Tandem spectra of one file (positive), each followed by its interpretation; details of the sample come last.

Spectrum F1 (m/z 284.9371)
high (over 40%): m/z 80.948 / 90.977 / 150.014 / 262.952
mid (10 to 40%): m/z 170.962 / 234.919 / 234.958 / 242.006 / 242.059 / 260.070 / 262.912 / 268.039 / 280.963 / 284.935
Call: Likely inorganic or metal-containing ion. Confidence 0.80. RT 0.6 min.

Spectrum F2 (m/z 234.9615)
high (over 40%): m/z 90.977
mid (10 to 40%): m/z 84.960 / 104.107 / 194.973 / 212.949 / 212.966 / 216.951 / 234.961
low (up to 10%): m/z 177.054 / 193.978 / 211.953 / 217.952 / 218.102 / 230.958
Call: Likely inorganic or metal-containing ion. Confidence 0.80. RT 0.6 min.

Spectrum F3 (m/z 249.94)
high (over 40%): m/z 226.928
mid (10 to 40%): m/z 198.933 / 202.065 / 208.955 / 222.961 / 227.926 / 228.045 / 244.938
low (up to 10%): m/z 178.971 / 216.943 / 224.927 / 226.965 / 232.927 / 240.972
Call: Likely inorganic or metal-containing ion. Confidence 0.80. RT 0.6 min.

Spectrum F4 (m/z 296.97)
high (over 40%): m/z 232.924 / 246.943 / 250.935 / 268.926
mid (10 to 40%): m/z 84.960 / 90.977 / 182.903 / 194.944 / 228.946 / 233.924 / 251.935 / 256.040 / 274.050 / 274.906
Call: Likely inorganic or metal-containing ion. A better scan would help confirm this. Confidence 0.70. RT 0.6 min.

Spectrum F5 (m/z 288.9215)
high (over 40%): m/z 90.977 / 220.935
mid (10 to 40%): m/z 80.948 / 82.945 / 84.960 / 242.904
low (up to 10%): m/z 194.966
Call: Likely inorganic or metal-containing ion. Confidence 0.80. RT 0.6 min.

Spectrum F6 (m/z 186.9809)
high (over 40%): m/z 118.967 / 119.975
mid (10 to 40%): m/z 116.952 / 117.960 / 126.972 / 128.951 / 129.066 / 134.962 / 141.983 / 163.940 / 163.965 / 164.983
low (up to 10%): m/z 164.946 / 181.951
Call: Likely inorganic or metal-containing ion. Confidence 0.80. RT 0.6 min.

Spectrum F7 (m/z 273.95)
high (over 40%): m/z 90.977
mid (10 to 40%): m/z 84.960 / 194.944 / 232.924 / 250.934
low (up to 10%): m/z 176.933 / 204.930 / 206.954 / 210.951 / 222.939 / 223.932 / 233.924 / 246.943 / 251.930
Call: Likely inorganic or metal-containing ion. Confidence 0.80. RT 0.6 min.

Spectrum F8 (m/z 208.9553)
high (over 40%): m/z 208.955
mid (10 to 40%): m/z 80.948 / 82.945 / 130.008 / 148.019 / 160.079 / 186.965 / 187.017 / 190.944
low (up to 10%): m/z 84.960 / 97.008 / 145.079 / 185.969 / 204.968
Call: Probably not a sample metabolite as such: calcium adduct ion, CaC7H4NO2Cl+. Confidence 0.52. RT 0.6 min.

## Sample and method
Source given for the study: environmental samples
Mass spectrometer: Q Exactive
Preparation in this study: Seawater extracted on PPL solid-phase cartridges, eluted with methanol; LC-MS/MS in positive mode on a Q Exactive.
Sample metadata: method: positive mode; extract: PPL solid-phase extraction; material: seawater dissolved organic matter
Title: Marine DOM Hawaii K-Bay Survey
Tags: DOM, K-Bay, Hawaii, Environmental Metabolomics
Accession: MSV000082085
